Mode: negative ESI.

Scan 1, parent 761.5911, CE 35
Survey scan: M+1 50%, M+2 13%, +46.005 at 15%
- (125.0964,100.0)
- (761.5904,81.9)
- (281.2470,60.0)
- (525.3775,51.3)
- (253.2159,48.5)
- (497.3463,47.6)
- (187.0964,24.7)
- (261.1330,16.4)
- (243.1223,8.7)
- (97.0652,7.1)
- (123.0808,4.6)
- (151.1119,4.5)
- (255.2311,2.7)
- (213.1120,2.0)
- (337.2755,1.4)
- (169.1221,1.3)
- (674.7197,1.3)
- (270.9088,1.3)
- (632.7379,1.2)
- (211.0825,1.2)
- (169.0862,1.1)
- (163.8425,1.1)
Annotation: Ion formula probably C46H81O8-. Elutes at 452 s.
Assigned peaks: 97.0652 C6H9O-; 123.0808 C8H11O-; 125.0964 C8H13O-; 151.1119 C10H15O-; 187.0964 C9H15O4-; 243.1223 C12H19O5-; 253.2159 C16H29O2-; 261.1330 C12H21O6-; 281.2470 C18H33O2-; 497.3463 C28H49O7-; 525.3775 C30H53O7-; 761.5904 C46H81O8- (precursor)

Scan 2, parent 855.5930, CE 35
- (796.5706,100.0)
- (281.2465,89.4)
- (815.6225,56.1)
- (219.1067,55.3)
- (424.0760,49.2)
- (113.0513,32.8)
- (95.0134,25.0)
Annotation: Ion formula probably C47H85NO10P-. The selected precursor is its M+1 isotope peak. The spectrum may be mixed. Elutes at 457 s.

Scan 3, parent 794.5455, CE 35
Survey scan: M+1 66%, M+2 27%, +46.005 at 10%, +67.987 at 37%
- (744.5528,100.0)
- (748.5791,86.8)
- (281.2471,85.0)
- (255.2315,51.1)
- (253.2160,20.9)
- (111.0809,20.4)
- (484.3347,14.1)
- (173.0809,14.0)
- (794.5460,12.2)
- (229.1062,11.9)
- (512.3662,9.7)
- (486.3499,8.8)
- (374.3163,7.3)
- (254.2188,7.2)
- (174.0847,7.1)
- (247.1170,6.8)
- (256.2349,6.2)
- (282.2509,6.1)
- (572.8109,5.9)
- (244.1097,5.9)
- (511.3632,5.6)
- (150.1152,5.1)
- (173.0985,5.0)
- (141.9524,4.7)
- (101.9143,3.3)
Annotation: Ion formula probably C42H82ClNO8P-. Elutes at 452 s.
Assigned peaks: 111.0809 C7H11O-; 173.0809 C8H13O4-; 229.1062 C11H17O5-; 253.2160 C16H29O2-; 255.2315 C16H31O2-; 281.2471 C18H33O2-; 794.5460 C42H82ClNO8P- (precursor)

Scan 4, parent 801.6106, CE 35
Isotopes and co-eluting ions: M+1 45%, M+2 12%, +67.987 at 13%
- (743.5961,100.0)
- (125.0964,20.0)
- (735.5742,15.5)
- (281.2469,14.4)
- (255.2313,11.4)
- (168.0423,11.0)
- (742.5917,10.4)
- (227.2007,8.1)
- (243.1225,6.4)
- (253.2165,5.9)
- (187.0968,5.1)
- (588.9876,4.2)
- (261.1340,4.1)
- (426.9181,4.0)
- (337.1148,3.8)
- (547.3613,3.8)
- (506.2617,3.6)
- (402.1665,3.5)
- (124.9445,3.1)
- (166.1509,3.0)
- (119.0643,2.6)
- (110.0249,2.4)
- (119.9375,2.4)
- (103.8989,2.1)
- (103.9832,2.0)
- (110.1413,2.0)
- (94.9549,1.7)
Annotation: Likely formula C42H83N2O6P ([M+CH3COO]-, ion C44H86N2O8P-). Elutes at 452 s.

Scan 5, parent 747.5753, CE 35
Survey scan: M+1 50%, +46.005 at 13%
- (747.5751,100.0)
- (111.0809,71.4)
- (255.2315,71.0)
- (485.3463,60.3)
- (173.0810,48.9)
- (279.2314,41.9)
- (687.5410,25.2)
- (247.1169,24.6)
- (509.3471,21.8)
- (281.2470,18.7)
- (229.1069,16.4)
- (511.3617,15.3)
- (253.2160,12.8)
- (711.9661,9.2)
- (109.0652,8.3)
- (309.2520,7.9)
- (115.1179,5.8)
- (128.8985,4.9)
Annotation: Ion formula probably C45H79O8-. Elutes at 455 s.
Assigned peaks: 109.0652 C7H9O-; 111.0809 C7H11O-; 173.0810 C8H13O4-; 229.1069 C11H17O5-; 247.1169 C11H19O6-; 253.2160 C16H29O2-; 255.2315 C16H31O2-; 279.2314 C18H31O2-; 281.2470 C18H33O2-; 485.3463 C27H49O7-; 509.3471 C29H49O7-; 511.3617 C29H51O7-; 747.5751 C45H79O8- (precursor)

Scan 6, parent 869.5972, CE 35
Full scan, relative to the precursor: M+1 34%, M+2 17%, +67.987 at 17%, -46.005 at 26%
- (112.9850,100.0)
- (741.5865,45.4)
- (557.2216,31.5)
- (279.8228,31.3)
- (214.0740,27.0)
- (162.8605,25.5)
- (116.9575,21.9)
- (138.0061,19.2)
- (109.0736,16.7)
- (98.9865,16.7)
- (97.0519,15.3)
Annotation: Ion formula probably C45H87N2NaO10P-. Another ion of the same compound would help confirm this. Elutes at 453 s.
Assigned peaks: 109.0736 C4H10N2Na-; 112.9850 C2H2NaO4-; 214.0740 C12H10N2O2-•

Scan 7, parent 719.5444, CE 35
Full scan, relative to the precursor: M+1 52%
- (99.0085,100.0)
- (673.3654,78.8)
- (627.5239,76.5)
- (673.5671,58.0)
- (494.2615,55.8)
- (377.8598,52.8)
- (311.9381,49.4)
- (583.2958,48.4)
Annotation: Ion formula probably C43H75O8-. Some main peaks are unassigned, so the spectrum may be mixed. Elutes at 450 s.

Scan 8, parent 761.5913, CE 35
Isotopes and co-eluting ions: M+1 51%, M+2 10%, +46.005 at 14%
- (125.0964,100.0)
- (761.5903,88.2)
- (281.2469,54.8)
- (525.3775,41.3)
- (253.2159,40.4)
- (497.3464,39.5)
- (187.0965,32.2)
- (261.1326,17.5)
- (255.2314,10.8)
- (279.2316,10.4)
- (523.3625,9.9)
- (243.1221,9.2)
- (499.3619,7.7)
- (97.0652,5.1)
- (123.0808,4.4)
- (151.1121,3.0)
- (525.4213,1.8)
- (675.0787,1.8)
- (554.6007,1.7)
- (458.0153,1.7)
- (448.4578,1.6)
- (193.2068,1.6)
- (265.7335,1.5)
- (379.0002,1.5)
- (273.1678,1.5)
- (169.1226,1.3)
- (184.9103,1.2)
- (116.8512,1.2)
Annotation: Ion formula probably C46H81O8-. Elutes at 455 s.
Assigned peaks: 97.0652 C6H9O-; 123.0808 C8H11O-; 125.0964 C8H13O-; 187.0965 C9H15O4-; 243.1221 C12H19O5-; 253.2159 C16H29O2-; 255.2314 C16H31O2-; 261.1326 C12H21O6-; 279.2316 C18H31O2-; 281.2469 C18H33O2-; 497.3464 C28H49O7-; 499.3619 C28H51O7-; 523.3625 C30H51O7-; 525.3775 C30H53O7-; 761.5903 C46H81O8- (precursor)

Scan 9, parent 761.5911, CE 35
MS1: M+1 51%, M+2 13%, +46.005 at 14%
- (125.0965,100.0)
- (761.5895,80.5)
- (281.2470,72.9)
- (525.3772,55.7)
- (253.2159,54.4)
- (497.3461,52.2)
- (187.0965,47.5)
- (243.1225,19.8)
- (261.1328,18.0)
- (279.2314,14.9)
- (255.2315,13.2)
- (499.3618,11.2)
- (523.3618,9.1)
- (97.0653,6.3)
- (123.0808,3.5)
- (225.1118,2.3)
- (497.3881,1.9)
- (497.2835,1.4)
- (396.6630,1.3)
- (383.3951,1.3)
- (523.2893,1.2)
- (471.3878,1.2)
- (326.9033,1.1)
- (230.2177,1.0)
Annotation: Ion formula probably C46H81O8-. Elutes at 458 s.
Assigned peaks: 97.0653 C6H9O-; 125.0965 C8H13O-; 187.0965 C9H15O4-; 243.1225 C12H19O5-; 253.2159 C16H29O2-; 255.2315 C16H31O2-; 261.1328 C12H21O6-; 279.2314 C18H31O2-; 281.2470 C18H33O2-; 497.3461 C28H49O7-; 499.3618 C28H51O7-; 523.3618 C30H51O7-; 525.3772 C30H53O7-; 761.5895 C46H81O8- (precursor)

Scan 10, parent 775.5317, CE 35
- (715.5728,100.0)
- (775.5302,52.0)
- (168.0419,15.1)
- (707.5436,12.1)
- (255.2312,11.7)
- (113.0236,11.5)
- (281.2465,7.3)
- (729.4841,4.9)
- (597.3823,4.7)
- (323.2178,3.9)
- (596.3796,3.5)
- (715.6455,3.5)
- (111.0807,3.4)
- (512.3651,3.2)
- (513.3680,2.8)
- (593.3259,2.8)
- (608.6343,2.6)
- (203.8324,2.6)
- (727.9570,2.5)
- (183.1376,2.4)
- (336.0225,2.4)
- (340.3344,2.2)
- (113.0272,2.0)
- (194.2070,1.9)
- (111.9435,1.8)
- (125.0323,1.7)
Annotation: Ion formula C43H76NaO10-; adduct and structure open. Another ion of the same compound would help confirm this. The spectrum may be mixed. Elutes at 457 s.

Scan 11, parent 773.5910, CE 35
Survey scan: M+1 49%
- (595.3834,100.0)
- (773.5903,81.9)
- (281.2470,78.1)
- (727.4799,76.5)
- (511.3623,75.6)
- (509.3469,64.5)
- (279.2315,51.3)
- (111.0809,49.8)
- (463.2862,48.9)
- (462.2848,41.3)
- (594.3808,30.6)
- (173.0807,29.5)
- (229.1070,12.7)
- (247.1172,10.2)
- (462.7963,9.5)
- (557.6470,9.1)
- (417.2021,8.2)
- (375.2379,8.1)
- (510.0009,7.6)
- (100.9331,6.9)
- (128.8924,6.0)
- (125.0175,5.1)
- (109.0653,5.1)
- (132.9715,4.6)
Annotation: Ion formula C47H81O8-; adduct and structure open. Likely class: Glycerolipids. Elutes at 454 s.
Assigned peaks: 109.0653 C7H9O-; 111.0809 C7H11O-; 173.0807 C8H13O4-; 229.1070 C11H17O5-; 247.1172 C11H19O6-; 279.2315 C18H31O2-; 281.2470 C18H33O2-; 375.2379 C19H35O7-; 509.3469 C29H49O7-; 511.3623 C29H51O7-; 773.5903 C47H81O8- (precursor)

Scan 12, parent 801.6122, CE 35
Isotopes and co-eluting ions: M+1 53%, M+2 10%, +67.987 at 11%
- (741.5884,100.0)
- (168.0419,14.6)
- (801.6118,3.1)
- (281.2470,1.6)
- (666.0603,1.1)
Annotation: Probably SM 38:2;O2, C43H85N2O6P, as [M+HCOO]-. Elutes at 452 s.
Assigned peaks: 168.0419 C4H11NO4P-; 741.5884 C42H82N2O6P- loss of C2H4O2; 801.6118 C44H86N2O8P- (precursor)

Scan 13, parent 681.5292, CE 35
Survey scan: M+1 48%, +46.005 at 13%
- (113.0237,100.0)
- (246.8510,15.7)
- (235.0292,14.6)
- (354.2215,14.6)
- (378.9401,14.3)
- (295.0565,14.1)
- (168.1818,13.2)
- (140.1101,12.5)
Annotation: Likely inorganic or metal-containing ion. A better scan would help confirm this. Elutes at 451 s.

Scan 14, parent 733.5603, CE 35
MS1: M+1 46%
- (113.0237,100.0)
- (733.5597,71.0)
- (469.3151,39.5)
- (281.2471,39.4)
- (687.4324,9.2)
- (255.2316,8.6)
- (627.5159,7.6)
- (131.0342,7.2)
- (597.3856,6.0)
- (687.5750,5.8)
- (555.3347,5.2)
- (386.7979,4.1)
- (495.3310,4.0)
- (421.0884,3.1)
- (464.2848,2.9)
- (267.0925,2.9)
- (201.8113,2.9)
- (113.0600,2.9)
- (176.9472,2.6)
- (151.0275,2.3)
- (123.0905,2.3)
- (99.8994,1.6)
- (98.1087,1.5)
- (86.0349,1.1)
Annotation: Likely formula C44H78O8 ([M-H]-, ion C44H77O8-). Likely class: Glycerolipids. Elutes at 455 s.
Assigned peaks: 113.0237 C5H5O3-; 131.0342 C5H7O4-; 255.2316 C16H31O2-; 281.2471 C18H33O2-; 469.3151 C26H45O7-; 627.5159 C37H71O7-; 733.5597 C44H77O8- (precursor)

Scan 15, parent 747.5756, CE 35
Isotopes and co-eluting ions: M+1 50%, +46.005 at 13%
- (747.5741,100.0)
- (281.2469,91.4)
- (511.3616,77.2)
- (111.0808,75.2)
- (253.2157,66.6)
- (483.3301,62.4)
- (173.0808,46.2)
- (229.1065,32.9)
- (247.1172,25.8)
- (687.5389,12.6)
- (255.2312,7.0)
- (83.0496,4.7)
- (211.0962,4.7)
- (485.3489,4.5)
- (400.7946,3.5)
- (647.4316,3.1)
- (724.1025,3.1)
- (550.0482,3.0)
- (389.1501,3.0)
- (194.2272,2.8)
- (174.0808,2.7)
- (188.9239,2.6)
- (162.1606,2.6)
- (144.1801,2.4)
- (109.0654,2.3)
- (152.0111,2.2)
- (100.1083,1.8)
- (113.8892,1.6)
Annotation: Likely formula C45H80O8 ([M-H]-, ion C45H79O8-). Likely class: Glycerolipids. Elutes at 449 s.
Assigned peaks: 83.0496 C5H7O-; 111.0808 C7H11O-; 173.0808 C8H13O4-; 211.0962 C11H15O4-; 229.1065 C11H17O5-; 247.1172 C11H19O6-; 253.2157 C16H29O2-; 255.2312 C16H31O2-; 281.2469 C18H33O2-; 483.3301 C27H47O7-; 511.3616 C29H51O7-; 747.5741 C45H79O8- (precursor)

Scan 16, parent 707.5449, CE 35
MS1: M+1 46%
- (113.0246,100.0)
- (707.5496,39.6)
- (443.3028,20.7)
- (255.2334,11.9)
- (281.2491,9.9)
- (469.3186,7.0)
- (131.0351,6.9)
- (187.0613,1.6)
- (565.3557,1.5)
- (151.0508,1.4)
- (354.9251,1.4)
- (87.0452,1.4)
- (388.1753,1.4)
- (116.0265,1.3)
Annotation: Ion formula probably C42H75O8-. A better scan would help confirm this. Elutes at 456 s.
Assigned peaks: 113.0246 C5H5O3-; 131.0351 C5H7O4-; 707.5496 C42H75O8- (precursor)

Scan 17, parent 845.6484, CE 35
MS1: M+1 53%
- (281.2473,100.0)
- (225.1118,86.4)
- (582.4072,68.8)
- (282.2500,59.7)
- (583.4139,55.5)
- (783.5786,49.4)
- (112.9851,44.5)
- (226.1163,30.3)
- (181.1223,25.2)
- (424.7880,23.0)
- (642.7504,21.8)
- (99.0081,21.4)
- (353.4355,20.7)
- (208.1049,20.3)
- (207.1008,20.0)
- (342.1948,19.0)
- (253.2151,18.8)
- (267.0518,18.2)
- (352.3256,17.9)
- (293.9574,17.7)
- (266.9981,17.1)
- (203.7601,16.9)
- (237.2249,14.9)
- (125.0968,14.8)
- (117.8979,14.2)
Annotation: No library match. No formula scored well. Elutes at 450 s.

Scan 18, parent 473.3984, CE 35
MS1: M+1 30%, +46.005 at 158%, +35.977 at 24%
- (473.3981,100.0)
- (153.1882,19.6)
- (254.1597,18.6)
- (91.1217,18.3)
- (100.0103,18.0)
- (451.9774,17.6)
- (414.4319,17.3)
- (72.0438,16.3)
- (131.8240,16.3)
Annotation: Ion formula probably C31H53O3-. Another ion of the same compound would help confirm this. Some main peaks are unassigned, so the spectrum may be mixed. Elutes at 449 s.

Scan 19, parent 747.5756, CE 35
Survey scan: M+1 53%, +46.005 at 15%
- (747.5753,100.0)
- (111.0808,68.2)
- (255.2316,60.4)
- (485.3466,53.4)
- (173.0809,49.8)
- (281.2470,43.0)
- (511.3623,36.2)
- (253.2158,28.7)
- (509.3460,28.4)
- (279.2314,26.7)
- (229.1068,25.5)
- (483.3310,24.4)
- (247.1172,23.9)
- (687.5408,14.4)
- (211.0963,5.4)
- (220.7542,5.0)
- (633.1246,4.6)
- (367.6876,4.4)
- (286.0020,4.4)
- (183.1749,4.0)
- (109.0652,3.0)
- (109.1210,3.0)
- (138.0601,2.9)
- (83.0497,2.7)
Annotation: Ion formula probably C45H79O8-. Likely class: Glycerolipids. Elutes at 452 s.
Assigned peaks: 109.0652 C7H9O-; 111.0808 C7H11O-; 173.0809 C8H13O4-; 183.1749 C12H23O-; 211.0963 C11H15O4-; 229.1068 C11H17O5-; 247.1172 C11H19O6-; 253.2158 C16H29O2-; 255.2316 C16H31O2-; 279.2314 C18H31O2-; 281.2470 C18H33O2-; 483.3310 C27H47O7-; 485.3466 C27H49O7-; 509.3460 C29H49O7-; 511.3623 C29H51O7-; 747.5753 C45H79O8- (precursor)

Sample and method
Organism: Homo sapiens
Mass spectrometer: Obitrap ID-X Tribrid
Method: HILIC, negative ESI, metabolomics
Clinical group: deceased body donor
Time: 2-10 days (fresh, pre-placement)
Material: tibial bone
Decomposition stage: Fresh
Data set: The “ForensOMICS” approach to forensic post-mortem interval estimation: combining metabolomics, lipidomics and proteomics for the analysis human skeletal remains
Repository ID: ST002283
